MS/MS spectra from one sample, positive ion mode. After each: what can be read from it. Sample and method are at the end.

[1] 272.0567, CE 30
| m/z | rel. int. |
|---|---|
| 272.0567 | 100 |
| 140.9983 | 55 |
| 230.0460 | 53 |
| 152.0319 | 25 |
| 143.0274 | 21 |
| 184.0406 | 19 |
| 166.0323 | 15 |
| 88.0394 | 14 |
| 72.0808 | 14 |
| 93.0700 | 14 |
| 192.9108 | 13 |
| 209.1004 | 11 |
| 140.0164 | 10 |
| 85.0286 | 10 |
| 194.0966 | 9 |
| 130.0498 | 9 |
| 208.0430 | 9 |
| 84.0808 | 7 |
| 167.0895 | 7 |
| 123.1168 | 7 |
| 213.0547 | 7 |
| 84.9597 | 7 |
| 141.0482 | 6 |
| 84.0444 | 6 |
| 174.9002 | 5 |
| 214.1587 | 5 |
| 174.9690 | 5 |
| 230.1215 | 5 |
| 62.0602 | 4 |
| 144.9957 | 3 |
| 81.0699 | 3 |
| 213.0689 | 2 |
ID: Losses from the precursor: C2H2O to 230.0460. Small ions: 130.0498 C5H8NO3+, 88.0394 C3H6NO2+, 85.0286 C4H5O2+, 84.0444 C4H6NO+, 62.0602 C2H8NO+. Tentative formulas, best first: C9H15NNaO5S+ (score 0.09, explains 70%).

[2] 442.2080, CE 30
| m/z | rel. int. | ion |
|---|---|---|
| 205.1227 | 100 | C13H17O2+ |
| 309.0290 | 33 |  |
| 299.0445 | 19 |  |
| 266.1396 | 15 | C14H20NO4+ |
| 424.1990 | 14 |  |
| 442.2082 | 12 | precursor |
| 266.1021 | 11 | C13H16NO5+ |
| 267.0864 | 10 | C13H15O6+ |
| 257.0330 | 9 |  |
| 189.2316 | 8 |  |
| 281.0339 | 7 |  |
| 304.8380 | 7 |  |
| 230.2785 | 7 |  |
| 431.0402 | 7 |  |
| 327.1601 | 7 | C20H23O4+ |
| 406.0050 | 7 |  |
| 75.0662 | 6 |  |
| 58.0653 | 6 | C3H8N+ |
| 61.0399 | 6 |  |
| 252.1875 | 6 |  |
| 244.8685 | 6 |  |
| 361.9015 | 5 |  |
| 314.1919 | 4 |  |
ID: Ion C21H32NO9+, likely [M+H]+ of C21H31NO9; structure open. Likely class: Organooxygen compounds. This scan alone may not settle the call. Confidence 0.81.

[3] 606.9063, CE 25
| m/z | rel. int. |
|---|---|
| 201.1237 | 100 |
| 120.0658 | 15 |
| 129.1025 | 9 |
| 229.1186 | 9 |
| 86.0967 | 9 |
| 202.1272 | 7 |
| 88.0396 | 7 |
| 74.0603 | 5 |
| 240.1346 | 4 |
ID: Small ions: 129.1025 C6H13N2O+, 120.0658 C4H10NO3+, 88.0396 C3H6NO2+, 86.0967 C5H12N+.

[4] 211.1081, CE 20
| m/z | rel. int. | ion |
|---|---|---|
| 211.1081 | 100 | precursor |
| 70.0654 | 10 | C4H8N+ |
| 85.0287 | 8 | C4H5O2+ |
| 86.0604 | 5 | C4H8NO+ |
| 168.9466 | 3 |  |
| 114.0553 | 2 | C5H8NO2+ loss of C5H7NO |
| 150.9360 | 2 |  |
| 127.0394 | 2 | C6H7O3+ loss of C4H8N2 |
| 134.0968 | 2 | C9H12N+ loss of CH3NO3 |
| 193.0499 | 1 |  |
| 98.0604 | 1 | C5H8NO+ |
| 185.0491 | 1 |  |
| 141.1027 | 1 | C7H13N2O+ loss of C3H2O2 |
| 109.0285 | 1 | C6H5O2+ |
| 200.9190 | 1 |  |
| 194.1179 | 1 |  |
ID: Ion C10H15N2O3+, likely [M+H]+ of C10H14N2O3; structure open. Likely class: Carboxylic acids and derivatives. Confidence 0.84.
Ranked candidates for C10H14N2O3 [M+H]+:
  Cyclic-Pro-hyp, O=C1C2CC(O)CN2C(=O)C2CCCN12: 0.39
  C=CCC1C(=O)N2CCCC2C(=O)N1O: 0.03
  not listed: 0.58

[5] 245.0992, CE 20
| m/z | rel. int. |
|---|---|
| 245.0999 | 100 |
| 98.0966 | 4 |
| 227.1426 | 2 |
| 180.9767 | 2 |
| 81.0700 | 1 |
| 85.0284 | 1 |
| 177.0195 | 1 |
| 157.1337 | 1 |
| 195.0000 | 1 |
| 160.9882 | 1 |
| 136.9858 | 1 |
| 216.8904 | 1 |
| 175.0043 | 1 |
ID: Small ions: 98.0966 C6H12N+, 81.0700 C6H9+.

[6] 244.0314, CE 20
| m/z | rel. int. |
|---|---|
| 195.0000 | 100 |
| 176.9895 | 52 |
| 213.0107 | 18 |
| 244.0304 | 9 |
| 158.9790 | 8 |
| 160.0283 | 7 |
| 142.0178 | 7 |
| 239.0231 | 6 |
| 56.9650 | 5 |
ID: Likely metal adduct ion. Confidence 0.59.

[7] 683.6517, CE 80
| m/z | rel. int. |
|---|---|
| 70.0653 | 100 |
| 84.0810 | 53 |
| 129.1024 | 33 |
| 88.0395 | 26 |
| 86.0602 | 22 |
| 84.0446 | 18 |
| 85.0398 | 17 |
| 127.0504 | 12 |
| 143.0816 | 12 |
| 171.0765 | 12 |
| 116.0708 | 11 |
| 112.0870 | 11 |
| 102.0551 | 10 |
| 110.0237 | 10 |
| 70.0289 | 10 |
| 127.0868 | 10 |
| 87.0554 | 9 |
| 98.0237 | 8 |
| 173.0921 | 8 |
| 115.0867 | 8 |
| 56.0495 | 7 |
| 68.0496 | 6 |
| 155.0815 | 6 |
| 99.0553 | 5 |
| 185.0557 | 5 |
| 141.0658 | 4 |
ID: Small ions: 173.0921 C7H13N2O3+, 171.0765 C7H11N2O3+, 155.0815 C7H11N2O2+, 143.0816 C6H11N2O2+, 129.1024 C6H13N2O+, 127.0868 C6H11N2O+, 127.0504 C5H7N2O2+, 116.0708 C5H10NO2+, 115.0867 C5H11N2O+, 112.0870 C5H10N3+, 110.0237 C5H4NO2+, 102.0551 C4H8NO2+, 99.0553 C4H7N2O+, 98.0237 C4H4NO2+, 88.0395 C3H6NO2+, 87.0554 C3H7N2O+, 86.0602 C4H8NO+, 85.0398 C3H5N2O+, 84.0810 C5H10N+, 84.0446 C4H6NO+, 70.0653 C4H8N+, 70.0289 C3H4NO+, 68.0496 C4H6N+, 56.0495 C3H6N+.

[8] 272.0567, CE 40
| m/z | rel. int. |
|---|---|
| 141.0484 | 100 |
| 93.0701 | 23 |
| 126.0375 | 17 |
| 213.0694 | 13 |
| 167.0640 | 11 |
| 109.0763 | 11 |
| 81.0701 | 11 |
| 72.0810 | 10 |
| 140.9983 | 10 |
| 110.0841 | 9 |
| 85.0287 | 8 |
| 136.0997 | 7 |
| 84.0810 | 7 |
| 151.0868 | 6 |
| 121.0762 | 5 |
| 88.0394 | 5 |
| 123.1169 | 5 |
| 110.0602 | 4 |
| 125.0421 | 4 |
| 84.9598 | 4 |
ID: Small ions: 109.0763 C6H9N2+, 85.0287 C4H5O2+.

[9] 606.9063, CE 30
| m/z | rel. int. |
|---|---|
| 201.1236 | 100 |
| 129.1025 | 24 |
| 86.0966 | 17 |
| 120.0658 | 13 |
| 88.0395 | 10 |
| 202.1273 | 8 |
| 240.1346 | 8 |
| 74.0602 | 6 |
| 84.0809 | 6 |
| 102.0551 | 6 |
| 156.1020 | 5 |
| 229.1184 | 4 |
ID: Small ions: 129.1025 C6H13N2O+, 120.0658 C4H10NO3+, 102.0551 C4H8NO2+, 88.0395 C3H6NO2+, 86.0966 C5H12N+, 84.0809 C5H10N+, 74.0602 C3H8NO+.

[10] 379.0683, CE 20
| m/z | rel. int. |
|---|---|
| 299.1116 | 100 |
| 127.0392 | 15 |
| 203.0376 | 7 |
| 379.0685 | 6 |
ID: Losses from the precursor: SO3 to 299.1116. Small ions: 127.0392 C6H7O3+.

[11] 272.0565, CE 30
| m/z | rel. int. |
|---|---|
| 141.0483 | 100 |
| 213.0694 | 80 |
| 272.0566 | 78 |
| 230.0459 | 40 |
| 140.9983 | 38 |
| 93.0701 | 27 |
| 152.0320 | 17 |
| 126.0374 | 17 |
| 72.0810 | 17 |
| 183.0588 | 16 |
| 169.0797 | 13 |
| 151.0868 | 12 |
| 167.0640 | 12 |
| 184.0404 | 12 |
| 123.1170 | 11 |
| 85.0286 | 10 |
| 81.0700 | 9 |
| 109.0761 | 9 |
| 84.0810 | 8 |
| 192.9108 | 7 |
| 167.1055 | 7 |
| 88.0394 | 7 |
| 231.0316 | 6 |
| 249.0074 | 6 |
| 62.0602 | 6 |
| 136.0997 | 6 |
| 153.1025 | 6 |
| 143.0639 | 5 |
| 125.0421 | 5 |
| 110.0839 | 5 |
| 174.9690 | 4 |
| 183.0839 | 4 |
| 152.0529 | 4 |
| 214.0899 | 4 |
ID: Losses from the precursor: C2H2O to 230.0459. Small ions: 109.0761 C6H9N2+, 88.0394 C3H6NO2+, 85.0286 C4H5O2+, 62.0602 C2H8NO+.

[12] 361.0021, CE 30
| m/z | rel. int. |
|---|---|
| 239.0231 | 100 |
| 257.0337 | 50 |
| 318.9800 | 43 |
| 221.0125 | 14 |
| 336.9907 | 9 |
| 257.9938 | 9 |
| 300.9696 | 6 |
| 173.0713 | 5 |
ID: No confident match or formula.

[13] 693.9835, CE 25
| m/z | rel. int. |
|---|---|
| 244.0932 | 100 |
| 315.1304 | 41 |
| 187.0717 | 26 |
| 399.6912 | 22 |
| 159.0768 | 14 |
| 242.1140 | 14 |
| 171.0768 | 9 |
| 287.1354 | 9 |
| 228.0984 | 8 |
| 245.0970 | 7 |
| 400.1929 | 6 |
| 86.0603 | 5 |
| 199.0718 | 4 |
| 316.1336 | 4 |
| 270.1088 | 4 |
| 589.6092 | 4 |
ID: Small ions: 171.0768 C7H11N2O3+, 159.0768 C6H11N2O3+, 86.0603 C4H8NO+.

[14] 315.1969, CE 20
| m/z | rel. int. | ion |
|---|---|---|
| 315.1959 | 100 | precursor |
| 187.1122 | 37 | C13H15O+ |
| 269.1903 | 24 | C19H25O+ loss of CH2O2 |
| 251.8991 | 19 |  |
| 269.9100 | 10 |  |
| 309.9011 | 9 |  |
| 250.9013 | 8 |  |
| 147.0804 | 5 | C10H11O+ |
| 269.1539 | 4 | C18H21O2+ loss of C2H6O |
| 233.8885 | 4 |  |
| 268.9119 | 3 |  |
| 232.9286 | 3 |  |
| 297.1848 | 3 | C20H25O2+ loss of H2O |
| 287.2013 | 2 | C19H27O2+ loss of CO |
ID: Likely CC(C)c1ccc2c(c1)C(=O)CC1C(C)(C(=O)O)CCCC21C or a close isomer (C20H26O3, [M+H]+). Likely class: Prenol lipids. Confidence 0.71.
Ranked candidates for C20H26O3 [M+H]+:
  CC(C)c1ccc2c(c1)C(=O)CC1C(C)(C(=O)O)CCCC21C: 0.48
  CC(C)c1ccc2c(c1)C(=O)CC1C(C)(OC=O)CCCC21C: 0.05
  12-Oxograndiflorenic acid, C=C1CC23CCC4C(C)(C(=O)O)CCCC4(C)C2=CC(=O)C1C3: 0.03
  CC(C)c1ccc2c(c1)C(=O)CC1(C)C(C(=O)O)CCCC21C: 0.03
  C=CCOc1ccc2c(c1)C1(C)CCCC(C)(C(=O)O)C1CC2: 0.03
  not listed: 0.38

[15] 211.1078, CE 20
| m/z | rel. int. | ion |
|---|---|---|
| 211.1079 | 100 | precursor |
| 141.1025 | 9 | C7H13N2O+ loss of C3H2O2 |
| 70.0654 | 9 | C4H8N+ |
| 165.0482 | 7 |  |
| 180.0644 | 7 |  |
| 134.0967 | 6 | C9H12N+ loss of CH3NO3 |
| 86.0603 | 4 | C4H8NO+ |
| 168.9466 | 4 |  |
| 150.9358 | 3 |  |
| 193.1337 | 3 |  |
| 193.0972 | 3 | C10H13N2O2+ loss of H2O |
| 155.0857 | 2 |  |
| 200.9188 | 2 |  |
| 199.0371 | 2 |  |
| 114.0551 | 2 | C5H8NO2+ loss of C5H7NO |
| 185.0487 | 1 |  |
| 95.0856 | 1 | C7H11+ |
| 113.1074 | 1 | C6H13N2+ loss of C4H2O3 |
| 89.0597 | 1 | C4H9O2+ |
| 169.1011 | 1 |  |
| 165.1023 | 1 | C9H13N2O+ loss of CH2O2 |
| 113.0346 | 1 | C4H5N2O2+ loss of C6H10O |
| 109.1012 | 1 | C8H13+ |
| 139.0867 | 1 | C7H11N2O+ loss of C3H4O2 |
| 147.1169 | 1 |  |
| 85.0397 | 1 | C3H5N2O+ |
| 81.0700 | 1 | C6H9+ |
| 183.1493 | 1 |  |
| 178.0266 | 1 |  |
| 151.0966 | 1 |  |
| 98.0601 | 1 | C5H8NO+ |
| 181.0720 | 1 |  |
| 190.0318 | 1 |  |
| 193.0862 | 1 |  |
| 187.9832 | 1 |  |
ID: Ion C10H15N2O3+, likely [M+H]+ of C10H14N2O3; structure open. Likely class: Carboxylic acids and derivatives. Confidence 0.75.
Ranked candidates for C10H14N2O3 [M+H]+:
  Cyclic-Pro-hyp, O=C1C2CC(O)CN2C(=O)C2CCCN12: 0.15
  Pelopurin A, O=C1C2CCCN2C(=O)C2(O)CCCN12: 0.07
  not listed: 0.78

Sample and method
Organism listed for the study: Homo sapiens
Title: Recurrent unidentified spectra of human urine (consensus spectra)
